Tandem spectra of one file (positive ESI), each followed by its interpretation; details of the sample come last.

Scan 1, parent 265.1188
93.070	1.000 = C7H9+
81.070	0.969 = C6H9+
107.086	0.822 = C8H11+
247.132	0.769
99.044	0.756 = C5H7O2+
95.086	0.751 = C7H11+
95.050	0.662 = C6H7O+
67.055	0.624 = C5H7+
105.070	0.566 = C8H9+
121.101	0.544 = C9H13+
109.065	0.542 = C7H9O+
247.169	0.523
135.081	0.519 = C9H11O+
85.065	0.518 = C5H9O+
123.081	0.499 = C8H11O+
71.086	0.497 = C5H11+
79.055	0.488 = C6H7+
149.096	0.484 = C10H13O+
119.086	0.475 = C9H11+
205.123	0.444
71.050	0.436 = C4H7O+
145.101	0.390 = C11H13+
161.096	0.387 = C11H13O+
91.055	0.383 = C7H7+
55.055	0.371 = C4H7+
159.117	0.362 = C12H15+
99.081	0.349 = C6H11O+
57.071	0.335 = C4H9+
Assignment: Tentative composition C13H17N2O4+. A better scan would help confirm this. Confidence 0.81. Observed at 337 s.
Possible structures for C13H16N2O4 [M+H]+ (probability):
- Phenylacetylglutamine, NC(=O)CCC(NC(=O)Cc1ccccc1)C(=O)O 0.17
- not listed 0.83

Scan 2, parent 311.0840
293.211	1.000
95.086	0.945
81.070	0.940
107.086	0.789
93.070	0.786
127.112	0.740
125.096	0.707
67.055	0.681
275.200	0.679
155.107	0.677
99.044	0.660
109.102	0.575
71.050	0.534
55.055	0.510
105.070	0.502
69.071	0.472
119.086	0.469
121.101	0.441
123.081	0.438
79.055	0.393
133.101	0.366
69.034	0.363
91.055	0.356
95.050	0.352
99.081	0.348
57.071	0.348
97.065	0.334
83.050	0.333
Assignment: Low-mass fragments fit 119.086 C9H11+, 109.102 C8H13+, 107.086 C8H11+, 105.070 C8H9+, 95.086 C7H11+, 93.070 C7H9+, 91.055 C7H7+, 83.050 C5H7O+, 81.070 C6H9+, 79.055 C6H7+, 71.050 C4H7O+, 69.071 C5H9+, 69.034 C4H5O+, 67.055 C5H7+, 57.071 C4H9+, 55.055 C4H7+. Observed at 337 s.

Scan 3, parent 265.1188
81.070	1.000 = C6H9+
93.070	0.902 = C7H9+
67.055	0.800 = C5H7+
247.132	0.784
95.086	0.770 = C7H11+
95.050	0.735 = C6H7O+
99.044	0.707 = C5H7O2+
119.086	0.662 = C9H11+
121.101	0.643 = C9H13+
109.065	0.586 = C7H9O+
135.081	0.583 = C9H11O+
79.055	0.547 = C6H7+
71.086	0.538 = C5H11+
85.065	0.537 = C5H9O+
149.096	0.518 = C10H13O+
107.086	0.515 = C8H11+
105.070	0.503 = C8H9+
247.169	0.486
55.055	0.457 = C4H7+
121.065	0.426 = C8H9O+
123.081	0.421 = C8H11O+
145.101	0.394 = C11H13+
71.050	0.386 = C4H7O+
109.101	0.376 = C8H13+
57.071	0.367 = C4H9+
205.122	0.364
69.070	0.361 = C5H9+
137.096	0.349 = C9H13O+
Assignment: Tentative composition C13H17N2O4+. A better scan would help confirm this. Confidence 0.81. Observed at 338 s.
Possible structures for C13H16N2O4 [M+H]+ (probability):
- Phenylacetylglutamine, NC(=O)CCC(NC(=O)Cc1ccccc1)C(=O)O 0.17
- not listed 0.83

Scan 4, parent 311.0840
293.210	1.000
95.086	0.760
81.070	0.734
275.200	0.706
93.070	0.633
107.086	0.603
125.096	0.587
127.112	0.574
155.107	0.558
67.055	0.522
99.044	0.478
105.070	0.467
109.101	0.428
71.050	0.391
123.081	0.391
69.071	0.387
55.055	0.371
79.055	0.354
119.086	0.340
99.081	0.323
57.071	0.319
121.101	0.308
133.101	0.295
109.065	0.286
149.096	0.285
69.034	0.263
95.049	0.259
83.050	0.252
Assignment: Low-mass fragments fit 119.086 C9H11+, 109.101 C8H13+, 107.086 C8H11+, 105.070 C8H9+, 95.086 C7H11+, 93.070 C7H9+, 83.050 C5H7O+, 81.070 C6H9+, 79.055 C6H7+, 71.050 C4H7O+, 69.071 C5H9+, 69.034 C4H5O+, 67.055 C5H7+, 57.071 C4H9+, 55.055 C4H7+. Observed at 338 s.

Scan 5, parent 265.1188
93.070	1.000 = C7H9+
81.070	0.921 = C6H9+
247.133	0.770
95.050	0.758 = C6H7O+
99.044	0.747 = C5H7O2+
95.086	0.717 = C7H11+
107.086	0.705 = C8H11+
105.070	0.671 = C8H9+
247.169	0.667
67.055	0.564 = C5H7+
121.101	0.562 = C9H13+
109.065	0.534 = C7H9O+
57.071	0.530 = C4H9+
71.086	0.526 = C5H11+
85.065	0.525 = C5H9O+
135.080	0.507 = C9H11O+
119.086	0.495 = C9H11+
79.055	0.481 = C6H7+
205.122	0.478
121.065	0.474 = C8H9O+
91.054	0.463 = C7H7+
149.096	0.459 = C10H13O+
71.050	0.411 = C4H7O+
55.055	0.399 = C4H7+
159.117	0.378 = C12H15+
137.096	0.373 = C9H13O+
145.101	0.367 = C11H13+
131.086	0.360 = C10H11+
Assignment: Tentative composition C13H17N2O4+. A better scan would help confirm this. Confidence 0.81. Observed at 338 s.
Possible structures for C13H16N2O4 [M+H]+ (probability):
- Phenylacetylglutamine, NC(=O)CCC(NC(=O)Cc1ccccc1)C(=O)O 0.17
- not listed 0.83

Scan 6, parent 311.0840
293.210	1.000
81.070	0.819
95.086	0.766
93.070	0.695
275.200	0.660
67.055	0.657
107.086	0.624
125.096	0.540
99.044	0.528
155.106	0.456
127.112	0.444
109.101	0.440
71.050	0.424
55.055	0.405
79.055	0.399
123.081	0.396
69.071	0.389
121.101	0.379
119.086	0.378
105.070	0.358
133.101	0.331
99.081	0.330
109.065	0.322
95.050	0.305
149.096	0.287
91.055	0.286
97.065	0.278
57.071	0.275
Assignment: Low-mass fragments fit 119.086 C9H11+, 109.101 C8H13+, 107.086 C8H11+, 105.070 C8H9+, 95.086 C7H11+, 93.070 C7H9+, 91.055 C7H7+, 81.070 C6H9+, 79.055 C6H7+, 71.050 C4H7O+, 69.071 C5H9+, 67.055 C5H7+, 57.071 C4H9+, 55.055 C4H7+. Observed at 339 s.

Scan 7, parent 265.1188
93.070	1.000 = C7H9+
81.070	0.976 = C6H9+
99.044	0.811 = C5H7O2+
67.055	0.698 = C5H7+
107.086	0.677 = C8H11+
95.086	0.676 = C7H11+
247.133	0.643
119.086	0.613 = C9H11+
121.101	0.613 = C9H13+
105.070	0.596 = C8H9+
95.049	0.565 = C6H7O+
109.065	0.531 = C7H9O+
247.169	0.527
135.080	0.523 = C9H11O+
85.065	0.516 = C5H9O+
79.055	0.499 = C6H7+
91.055	0.467 = C7H7+
149.096	0.459 = C10H13O+
71.086	0.434 = C5H11+
145.101	0.432 = C11H13+
55.055	0.429 = C4H7+
121.065	0.422 = C8H9O+
205.122	0.408
71.050	0.397 = C4H7O+
131.086	0.391 = C10H11+
57.071	0.389 = C4H9+
123.081	0.359 = C8H11O+
161.096	0.354 = C11H13O+
Assignment: Tentative composition C13H17N2O4+. A better scan would help confirm this. Confidence 0.81. Observed at 339 s.
Possible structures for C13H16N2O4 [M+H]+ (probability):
- Phenylacetylglutamine, NC(=O)CCC(NC(=O)Cc1ccccc1)C(=O)O 0.17
- not listed 0.83

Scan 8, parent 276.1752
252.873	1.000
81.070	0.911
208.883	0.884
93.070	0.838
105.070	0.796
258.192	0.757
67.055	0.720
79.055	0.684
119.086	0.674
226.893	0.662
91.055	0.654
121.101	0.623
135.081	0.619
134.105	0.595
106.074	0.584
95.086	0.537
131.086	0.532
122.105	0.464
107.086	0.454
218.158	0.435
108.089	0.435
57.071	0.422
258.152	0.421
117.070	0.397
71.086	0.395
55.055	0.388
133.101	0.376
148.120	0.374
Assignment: The ion is C20H22N+. A better scan would help confirm this. Observed at 339 s.

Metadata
Source given for the study: chemicals
Acquired on: Q Exactive Plus
Material: hydroxybupropion
Dose: 0.001 uM
Time: 45 min
Setting: Metal surface
Dataset: Swabbing Project Massive Documents data
Tags: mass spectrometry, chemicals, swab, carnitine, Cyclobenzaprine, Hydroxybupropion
